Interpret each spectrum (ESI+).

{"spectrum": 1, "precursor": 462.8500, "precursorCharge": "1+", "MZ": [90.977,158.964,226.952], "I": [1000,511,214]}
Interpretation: Reads as salt cluster ion (C4H8O10Cl2Na6K+). Confidence 0.87. RT = 12.9 min

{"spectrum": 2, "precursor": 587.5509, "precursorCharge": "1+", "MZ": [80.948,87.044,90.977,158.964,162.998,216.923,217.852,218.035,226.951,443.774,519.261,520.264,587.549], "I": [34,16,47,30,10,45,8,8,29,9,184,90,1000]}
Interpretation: Reads as inorganic or metal-containing ion. This scan alone may not settle the call. Confidence 0.72. RT = 12.9 min

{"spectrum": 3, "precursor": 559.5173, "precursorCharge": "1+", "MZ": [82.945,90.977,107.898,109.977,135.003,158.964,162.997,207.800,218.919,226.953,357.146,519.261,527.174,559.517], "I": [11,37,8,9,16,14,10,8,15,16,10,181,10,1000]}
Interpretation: Reads as inorganic or metal-containing ion. This scan alone may not settle the call. Confidence 0.63. RT = 12.9 min

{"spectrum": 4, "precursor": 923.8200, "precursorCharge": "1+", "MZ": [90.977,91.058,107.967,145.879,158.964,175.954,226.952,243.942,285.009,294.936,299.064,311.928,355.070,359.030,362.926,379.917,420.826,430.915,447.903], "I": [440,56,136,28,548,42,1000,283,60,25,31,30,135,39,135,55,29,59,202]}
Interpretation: Reads as salt cluster ion (C12H12NO27Na14+). Confidence 0.84. RT = 12.9 min

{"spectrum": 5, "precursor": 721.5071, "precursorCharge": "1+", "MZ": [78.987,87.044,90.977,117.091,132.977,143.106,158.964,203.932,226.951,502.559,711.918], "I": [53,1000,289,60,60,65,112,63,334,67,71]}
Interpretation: Best ion formula, uncertain: C44H70N2O4P+. This ion alone may not settle the call. RT = 12.9 min

{"spectrum": 6, "precursor": 680.4800, "precursorCharge": "1+", "MZ": [84.006,87.044,90.977,131.034,152.894,226.950,251.771,305.923,327.077,340.133,356.991,383.142,384.147,439.204,440.208,495.266,496.268,551.330,552.330,607.389,608.398,663.460,664.457], "I": [41,83,73,51,43,56,47,46,100,43,48,338,177,697,212,1000,479,477,237,485,217,333,100], "ann": ["","","","","","","","","C18H16O4P+","","","C22H24O4P+","C22H25O4P+•","C26H32O4P+","","C30H40O4P+","","C34H48O4P+","","C38H56O4P+ loss of C4H11N","C38H57O4P+•","",""]}
Interpretation: [M+NH4]+ of C42H63O4P, probably Tris(2,4-di-tert-butylphenyl)phosphate, CC(C)(C)c1ccc(OP(=O)(Oc2ccc(C(C)(C)C)cc2C(C)(C)C)Oc2ccc(C(C)(C)C)cc2C(C)(C)C)c(C(C)(C)C)c1. Class: Organic phosphoric acids and derivatives. Confidence 0.85. RT = 12.9 min.
Candidates for C42H63O4P [M+NH4]+, with the chance of each: Tris(2,4-di-tert-butylphenyl)phosphate, CC(C)(C)c1ccc(OP(=O)(Oc2ccc(C(C)(C)C)cc2C(C)(C)C)Oc2ccc(C(C)(C)C)cc2C(C)(C)C)c(C(C)(C)C)c1 (0.85); none of these (0.15)

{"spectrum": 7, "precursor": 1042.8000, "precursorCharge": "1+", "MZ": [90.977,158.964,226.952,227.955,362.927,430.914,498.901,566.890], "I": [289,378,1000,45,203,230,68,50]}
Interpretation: Reads as salt cluster ion (C15H11O26F6Na14+). Confidence 0.90. RT = 13.0 min

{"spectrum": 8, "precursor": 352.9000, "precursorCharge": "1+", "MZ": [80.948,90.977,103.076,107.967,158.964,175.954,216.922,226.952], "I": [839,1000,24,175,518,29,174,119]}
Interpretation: Reads as inorganic or metal-containing ion. Confidence 0.80. RT = 13.0 min

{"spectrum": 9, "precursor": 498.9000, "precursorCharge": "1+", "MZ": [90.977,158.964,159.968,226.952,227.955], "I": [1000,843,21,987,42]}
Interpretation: Reads as salt cluster ion (C7H3O10F6Na6+). Confidence 0.96. RT = 13.0 min

{"spectrum": 10, "precursor": 399.2600, "precursorCharge": "1+", "MZ": [83.086,89.060,98.984,101.096,199.073,299.162,311.293], "I": [269,123,151,300,1000,478,107], "ann": ["C6H11+","","","C6H13O+","C11H9N3O+•","",""]}
Interpretation: Best ion formula, uncertain: C19H35N4O5+. This spectrum alone may not be enough to confirm it. Confidence 0.73. RT = 13.0 min

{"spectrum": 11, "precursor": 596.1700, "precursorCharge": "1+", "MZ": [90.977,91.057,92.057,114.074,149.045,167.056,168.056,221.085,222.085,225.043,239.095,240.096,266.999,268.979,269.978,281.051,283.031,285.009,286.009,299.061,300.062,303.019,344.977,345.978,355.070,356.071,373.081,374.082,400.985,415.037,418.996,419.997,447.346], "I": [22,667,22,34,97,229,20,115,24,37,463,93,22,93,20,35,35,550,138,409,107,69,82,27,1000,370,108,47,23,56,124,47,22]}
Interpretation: Reads as siloxane background ion. Confidence 0.95. RT = 13.0 min

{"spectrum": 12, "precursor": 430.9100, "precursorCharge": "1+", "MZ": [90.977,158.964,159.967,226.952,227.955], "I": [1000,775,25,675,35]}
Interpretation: Reads as inorganic or metal-containing ion. Confidence 0.80. RT = 13.0 min

{"spectrum": 13, "precursor": 166.0974, "precursorCharge": "1+", "MZ": [84.045,124.087,125.071,125.082,125.091,148.087,149.082,166.098], "I": [33,1000,88,149,76,25,22,371], "ann": ["","C6H10N3+ loss of C2H2O","C6H9N2O+ loss of C2H3N","","","","","C8H12N3O+ precursor"]}
Interpretation: Likely formula C8H11N3O ([M+H]+, ion C8H12N3O+). Confidence 0.89. RT = 13.0 min.
Candidates for C8H11N3O [M+H]+, with the chance of each: N-(2,5-dimethylpyrimidin-4-yl)acetamide, CC(=O)Nc1nc(C)ncc1C (in silico) (0.09); CC(=O)Nc1cnc(C)nc1C (in silico) (0.04); CC(=O)Nc1nc(C)cnc1C (in silico) (0.04); none of these (0.83)

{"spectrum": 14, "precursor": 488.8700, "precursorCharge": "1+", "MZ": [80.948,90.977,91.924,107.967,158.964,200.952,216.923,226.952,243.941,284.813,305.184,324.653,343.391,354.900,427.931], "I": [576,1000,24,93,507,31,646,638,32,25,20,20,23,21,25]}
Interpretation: Reads as inorganic or metal-containing ion. Confidence 0.80. RT = 13.0 min

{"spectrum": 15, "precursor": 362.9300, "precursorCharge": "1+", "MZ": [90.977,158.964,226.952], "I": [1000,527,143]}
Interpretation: Reads as salt cluster ion (C2H9O10SNa6+). Confidence 0.97. RT = 13.1 min

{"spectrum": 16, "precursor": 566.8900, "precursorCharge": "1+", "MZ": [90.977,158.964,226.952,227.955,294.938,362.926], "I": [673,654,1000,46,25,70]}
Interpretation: Reads as inorganic or metal-containing ion. Confidence 0.80. RT = 13.1 min

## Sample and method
MS platform: Q Exactive
Method: positive mode
Run type: blank
Project: Marine DOM Hawaii K-Bay Survey
MassIVE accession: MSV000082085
